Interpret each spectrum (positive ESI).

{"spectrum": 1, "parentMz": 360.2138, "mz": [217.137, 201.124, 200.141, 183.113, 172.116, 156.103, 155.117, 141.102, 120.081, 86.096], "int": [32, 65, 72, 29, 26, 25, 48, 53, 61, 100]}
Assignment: Ion C16H30N3O6+, likely [M+H]+ of C16H29N3O6; structure open. RT = 3.0 min.
Fragment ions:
201.124 = C9H17N2O3+
183.113 = C9H15N2O2+
141.102 = C7H13N2O+
120.081 = C8H10N+
86.096 = C5H12N+
Ranked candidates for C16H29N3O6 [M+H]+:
0.09 Leu-Asp-Ile, CCC(C)C(NC(=O)C(CC(=O)O)NC(=O)C(N)CC(C)C)C(=O)O
0.08 Ile-Asp-Ile, CCC(C)C(N)C(=O)NC(CC(=O)O)C(=O)NC(C(=O)O)C(C)CC
0.06 Leu-Asp-Leu, CC(C)CC(N)C(=O)NC(CC(=O)O)C(=O)NC(CC(C)C)C(=O)O
0.04 Ile-Asp-Leu, CCC(C)C(N)C(=O)NC(CC(=O)O)C(=O)NC(CC(C)C)C(=O)O
0.73 not listed

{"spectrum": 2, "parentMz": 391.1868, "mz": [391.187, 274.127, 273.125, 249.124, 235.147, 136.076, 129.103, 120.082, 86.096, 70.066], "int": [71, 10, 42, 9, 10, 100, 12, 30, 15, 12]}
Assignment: Best ion formula, uncertain: C20H27N2O6+. This ion alone may not settle the call. RT = 3.0 min.
Fragment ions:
391.187 = precursor
249.124 = C13H17N2O3+
136.076 = C8H10NO+
129.103 = C6H13N2O+
120.082 = C8H10N+
86.096 = C5H12N+
70.066 = C4H8N+

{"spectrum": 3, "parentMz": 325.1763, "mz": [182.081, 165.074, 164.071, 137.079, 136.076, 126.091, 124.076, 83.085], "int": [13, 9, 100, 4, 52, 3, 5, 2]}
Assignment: Best ion formula, uncertain: C16H25N2O5+. This ion alone may not settle the call. RT = 3.1 min.
Fragment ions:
182.081 = C9H12NO3+
164.071 = C9H10NO2+
136.076 = C8H10NO+
124.076 = C7H10NO+

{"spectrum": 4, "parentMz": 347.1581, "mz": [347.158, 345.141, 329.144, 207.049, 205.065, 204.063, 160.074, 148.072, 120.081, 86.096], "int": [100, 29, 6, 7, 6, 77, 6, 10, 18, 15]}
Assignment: Best ion formula, uncertain: C16H24N2NaO5+. This ion alone may not settle the call. RT = 3.1 min.
Fragment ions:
347.158 = precursor
204.063 = C9H11NNaO3+
160.074 = C8H11NNaO+
120.081 = C8H10N+
86.096 = C5H12N+

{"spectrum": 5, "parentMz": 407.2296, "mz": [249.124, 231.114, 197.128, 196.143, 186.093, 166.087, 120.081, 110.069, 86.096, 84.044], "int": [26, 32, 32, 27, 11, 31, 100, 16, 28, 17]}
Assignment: [M+H]+ of C20H30N4O5; a weak lead is Gln-Leu-Phe, CC(C)CC(NC(=O)C(N)CCC(N)=O)C(=O)NC(Cc1ccccc1)C(=O)O or something close to it. RT = 3.2 min.
Fragment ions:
249.124 = C13H17N2O3+
231.114 = C13H15N2O2+
197.128 = C10H17N2O2+
166.087 = C9H12NO2+
120.081 = C8H10N+
86.096 = C5H12N+
84.044 = C4H6NO+

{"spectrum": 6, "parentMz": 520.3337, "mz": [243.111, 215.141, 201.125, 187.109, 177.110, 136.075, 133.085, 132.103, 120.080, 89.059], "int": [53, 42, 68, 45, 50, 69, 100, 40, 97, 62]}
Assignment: Best ion formula, uncertain: C22H50NO12+. RT = 3.2 min

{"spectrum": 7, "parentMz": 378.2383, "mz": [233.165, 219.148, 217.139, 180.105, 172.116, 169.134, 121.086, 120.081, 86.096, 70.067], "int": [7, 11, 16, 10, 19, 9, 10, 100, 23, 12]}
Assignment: [M+H]+ of C20H31N3O4; a weak lead is Phe-Leu-Val, CC(C)CC(NC(=O)C(N)Cc1ccccc1)C(=O)NC(C(=O)O)C(C)C or something close to it. RT = 3.4 min.
Fragment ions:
233.165 = C14H21N2O+
169.134 = C9H17N2O+
120.081 = C8H10N+
86.096 = C5H12N+

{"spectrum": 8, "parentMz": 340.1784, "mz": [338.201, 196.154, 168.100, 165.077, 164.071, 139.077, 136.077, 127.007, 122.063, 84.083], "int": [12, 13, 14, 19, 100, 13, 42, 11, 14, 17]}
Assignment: Best ion formula, uncertain: C14H30NO6S+. A better scan would help confirm this. RT = 3.4 min

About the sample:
Species: Homo sapiens
Mass spectrometer: maXis
Preparation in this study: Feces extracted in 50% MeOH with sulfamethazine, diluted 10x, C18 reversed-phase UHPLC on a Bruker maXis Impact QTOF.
Sample metadata: material: feces; treatment: no buffer; extract: 50% methanol; clinical group: HIV infection with opioid and methamphetamine addiction; method: C18 RP-UHPLC, Bruker maXis Impact
Project: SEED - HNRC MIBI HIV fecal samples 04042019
